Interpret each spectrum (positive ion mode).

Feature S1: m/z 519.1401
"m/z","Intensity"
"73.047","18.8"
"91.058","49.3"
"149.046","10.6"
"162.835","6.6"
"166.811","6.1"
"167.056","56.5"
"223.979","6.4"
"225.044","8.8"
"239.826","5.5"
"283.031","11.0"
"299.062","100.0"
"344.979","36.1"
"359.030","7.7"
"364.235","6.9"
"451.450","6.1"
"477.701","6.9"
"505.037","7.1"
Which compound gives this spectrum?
Reads as siloxane background ion. (p = 0.95). RT = 7.3 min

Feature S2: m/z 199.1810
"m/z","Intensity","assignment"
"64.021","3.2",""
"69.071","3.8",""
"72.045","4.1","C3H6NO+"
"73.927","4.4",""
"73.931","6.9",""
"73.954","3.5",""
"73.958","7.2",""
"74.097","100.0","C4H12N+"
"74.891","6.4",""
"75.035","3.5",""
"83.086","6.1","C6H11+"
"100.076","29.7","C5H10NO+ (C6H13N lost)"
"123.921","4.0",""
"193.946","4.8",""
"194.944","6.8",""
"199.181","28.2","precursor"
What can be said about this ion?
Ion formula probably C11H23N2O+. This spectrum alone may not be enough to confirm it. (p = 0.84). RT = 7.5 min.
Ranked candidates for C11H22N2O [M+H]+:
3-cyclohexyl-1,1-diethylurea, CCN(CC)C(=O)NC1CCCCC1: 0.14
not listed: 0.86

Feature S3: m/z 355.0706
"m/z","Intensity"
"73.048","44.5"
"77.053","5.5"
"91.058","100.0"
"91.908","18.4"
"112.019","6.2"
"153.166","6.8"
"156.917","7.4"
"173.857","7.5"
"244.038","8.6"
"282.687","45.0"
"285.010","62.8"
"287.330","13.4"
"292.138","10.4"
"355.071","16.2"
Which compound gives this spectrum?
Reads as siloxane background ion. (p = 0.95). RT = 7.5 min

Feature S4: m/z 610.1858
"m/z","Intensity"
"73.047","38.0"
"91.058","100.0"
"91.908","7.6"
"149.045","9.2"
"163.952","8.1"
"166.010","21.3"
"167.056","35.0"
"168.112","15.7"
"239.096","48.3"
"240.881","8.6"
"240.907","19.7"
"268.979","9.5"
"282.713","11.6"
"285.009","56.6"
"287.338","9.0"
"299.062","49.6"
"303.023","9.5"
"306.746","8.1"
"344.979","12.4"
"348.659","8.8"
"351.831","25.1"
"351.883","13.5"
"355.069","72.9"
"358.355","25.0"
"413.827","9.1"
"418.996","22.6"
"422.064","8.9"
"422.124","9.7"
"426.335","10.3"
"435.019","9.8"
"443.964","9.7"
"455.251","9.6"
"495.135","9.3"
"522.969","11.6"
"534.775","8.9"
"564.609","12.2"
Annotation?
Reads as siloxane background ion. This scan alone may not settle the call. (p = 0.93). RT = 7.7 min

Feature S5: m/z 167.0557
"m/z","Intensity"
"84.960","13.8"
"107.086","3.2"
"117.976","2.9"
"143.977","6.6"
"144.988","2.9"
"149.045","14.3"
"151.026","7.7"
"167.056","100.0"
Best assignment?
Neutral losses: H2O to 149.045. No confident formula. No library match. RT = 8.0 min

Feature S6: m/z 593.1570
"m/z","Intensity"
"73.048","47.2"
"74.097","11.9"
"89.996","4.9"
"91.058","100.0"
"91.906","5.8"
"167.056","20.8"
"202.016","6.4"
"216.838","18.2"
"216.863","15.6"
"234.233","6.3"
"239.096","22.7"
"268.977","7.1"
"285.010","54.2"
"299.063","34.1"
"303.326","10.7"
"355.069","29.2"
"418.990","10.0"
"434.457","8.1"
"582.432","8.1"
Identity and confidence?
Reads as siloxane background ion. (p = 0.95). RT = 8.0 min

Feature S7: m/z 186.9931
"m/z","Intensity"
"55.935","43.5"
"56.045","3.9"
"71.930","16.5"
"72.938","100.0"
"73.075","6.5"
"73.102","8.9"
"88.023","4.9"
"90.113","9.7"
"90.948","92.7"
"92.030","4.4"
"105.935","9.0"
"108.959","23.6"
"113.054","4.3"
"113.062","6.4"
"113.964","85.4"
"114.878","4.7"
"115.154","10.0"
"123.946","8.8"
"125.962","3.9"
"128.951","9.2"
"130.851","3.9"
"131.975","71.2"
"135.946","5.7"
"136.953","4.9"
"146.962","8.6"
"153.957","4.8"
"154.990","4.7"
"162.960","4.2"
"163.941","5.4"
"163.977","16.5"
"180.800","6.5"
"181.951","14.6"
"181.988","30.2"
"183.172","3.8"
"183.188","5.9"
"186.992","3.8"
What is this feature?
Reads as inorganic or metal-containing ion. (p = 0.80). RT = 8.1 min

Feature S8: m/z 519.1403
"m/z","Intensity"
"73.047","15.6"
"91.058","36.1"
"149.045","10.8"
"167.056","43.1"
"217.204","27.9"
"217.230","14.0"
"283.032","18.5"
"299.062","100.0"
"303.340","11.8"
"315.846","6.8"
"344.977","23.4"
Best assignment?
Reads as siloxane background ion. (p = 0.95). RT = 8.2 min

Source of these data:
Instrument: Q Exactive HF
Run type: standard
Study: Native Metabolomics - Chymotrypsin Binding Validation Experiments
Keywords: Native Metabolomics, Protease Binder, Protein-Metabolite Interaction
